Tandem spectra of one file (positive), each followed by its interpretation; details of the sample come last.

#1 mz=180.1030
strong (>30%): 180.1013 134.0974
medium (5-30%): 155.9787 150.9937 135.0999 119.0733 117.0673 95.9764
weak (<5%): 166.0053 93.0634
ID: Ion C10H14NO2+, likely [M+H]+ of C10H13NO2; structure open. This scan alone may not settle the call. RT 42 s.
Peak assignments: 180.1013: C10H14NO2+ (precursor); 134.0974: C9H12N+ (CH2O2 lost)

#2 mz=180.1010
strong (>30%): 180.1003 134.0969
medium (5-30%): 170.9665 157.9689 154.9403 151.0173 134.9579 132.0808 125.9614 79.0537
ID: Formula candidates: C10H14NO2+ 0.57. If right, neutral C10H13NO2, [M+H]+. If C10H14NO2+: main product ions: 134.0969 C9H12N+, 132.0808 C9H10N+, 79.0537 C6H7+. RT 46 s.

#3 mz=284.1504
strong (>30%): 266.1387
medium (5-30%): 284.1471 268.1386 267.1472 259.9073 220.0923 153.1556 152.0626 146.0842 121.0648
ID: Formula candidates: C14H22NO5+ 0.37. RT 54 s.

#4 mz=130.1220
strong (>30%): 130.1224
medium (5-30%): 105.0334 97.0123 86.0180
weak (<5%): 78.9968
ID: Tentative composition C7H16NO+. RT 167 s.

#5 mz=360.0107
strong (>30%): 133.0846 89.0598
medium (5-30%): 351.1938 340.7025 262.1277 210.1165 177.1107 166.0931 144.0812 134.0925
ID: Small ions: 144.0812 C10H10N+, 89.0598 C4H9O2+. Possible markers: 89.0598 (polyethylene glycol unit). RT 184 s.

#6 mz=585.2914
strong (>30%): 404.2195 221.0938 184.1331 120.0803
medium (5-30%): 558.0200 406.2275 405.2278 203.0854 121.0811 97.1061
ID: Precursor loses C6H12O6 to 405.2278. Small ions: 120.0803 C8H10N+. Possible markers: 120.0803 (phenylalanine immonium). RT 237 s.

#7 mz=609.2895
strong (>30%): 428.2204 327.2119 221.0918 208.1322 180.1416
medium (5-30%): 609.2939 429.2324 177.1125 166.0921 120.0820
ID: No annotation. RT 240 s.

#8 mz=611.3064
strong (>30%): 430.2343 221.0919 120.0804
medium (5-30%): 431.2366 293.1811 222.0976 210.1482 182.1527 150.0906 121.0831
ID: Small ions: 120.0804 C8H10N+. Possible markers: 120.0804 (phenylalanine immonium). RT 256 s.

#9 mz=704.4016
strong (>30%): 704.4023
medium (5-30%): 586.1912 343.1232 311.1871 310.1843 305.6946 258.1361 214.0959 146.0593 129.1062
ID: No annotation. RT 296 s.

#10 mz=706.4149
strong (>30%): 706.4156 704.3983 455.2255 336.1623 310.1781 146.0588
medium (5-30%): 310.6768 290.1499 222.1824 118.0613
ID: No annotation. RT 297 s.

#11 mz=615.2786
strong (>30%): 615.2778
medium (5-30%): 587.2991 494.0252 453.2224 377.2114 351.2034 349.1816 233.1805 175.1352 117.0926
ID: Tentative composition C32H40N4NaO7+. Another ion of the same compound would help confirm this. RT 298 s.

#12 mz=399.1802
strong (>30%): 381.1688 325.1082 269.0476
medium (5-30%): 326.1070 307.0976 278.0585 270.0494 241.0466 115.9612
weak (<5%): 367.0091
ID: Precursor loses H2O to 381.1688. Formula candidates: C24H23N4O2+ 0.10. RT 329 s.

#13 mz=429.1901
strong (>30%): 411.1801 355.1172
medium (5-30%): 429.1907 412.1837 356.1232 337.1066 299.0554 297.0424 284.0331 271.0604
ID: [M+H]+ of C24H28O7; a weak lead is garcinone D, COc1c(O)cc2oc3cc(O)c(CC=C(C)C)c(O)c3c(=O)c2c1CCC(C)(C)O or something close to it. Class: Benzopyrans. RT 340 s.
Structure candidates for C24H28O7 [M+H]+, most likely first: 0.05 garcinone D, COc1c(O)cc2oc3cc(O)c(CC=C(C)C)c(O)c3c(=O)c2c1CCC(C)(C)O; 0.03 3-Isomangostin, COc1c(O)cc2oc3cc4c(c(O)c3c(=O)c2c1CCC(C)(C)O)CCC(C)(C)O4; 0.03 Cratoxylone, COc1c(O)cc2oc3cc(O)c(CCC(C)(C)O)c(O)c3c(=O)c2c1CC=C(C)C; 0.89 not listed
Peak assignments: 429.1907: C24H29O7+ (precursor); 411.1801: C24H27O6+ (H2O lost); 355.1172: C20H19O6+ (C4H10O lost); 299.0554: C16H11O6+; 271.0604: C15H11O5+

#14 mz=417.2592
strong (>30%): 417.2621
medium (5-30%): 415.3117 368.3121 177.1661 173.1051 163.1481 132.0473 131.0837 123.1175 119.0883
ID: Small ions: 163.1481 C12H19+, 123.1175 C9H15+. RT 346 s.

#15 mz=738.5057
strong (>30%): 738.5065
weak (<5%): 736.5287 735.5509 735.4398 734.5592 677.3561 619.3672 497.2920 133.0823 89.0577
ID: Tentative composition C41H73NO8P+. RT 390 s.

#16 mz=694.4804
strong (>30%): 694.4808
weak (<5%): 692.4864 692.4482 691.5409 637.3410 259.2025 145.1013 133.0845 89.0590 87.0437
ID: Tentative composition C36H69O12+. What was isolated is the M+1 isotope of that ion. RT 391 s.

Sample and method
Source: Homo sapiens
MS platform: maXis
Study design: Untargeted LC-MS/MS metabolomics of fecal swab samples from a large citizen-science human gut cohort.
Material: feces
Extract: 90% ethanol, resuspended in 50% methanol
Clinical group: unhealthy (not otherwise specified)
Title: AmericanGut3K dataset
Keywords: Fecal
Accession: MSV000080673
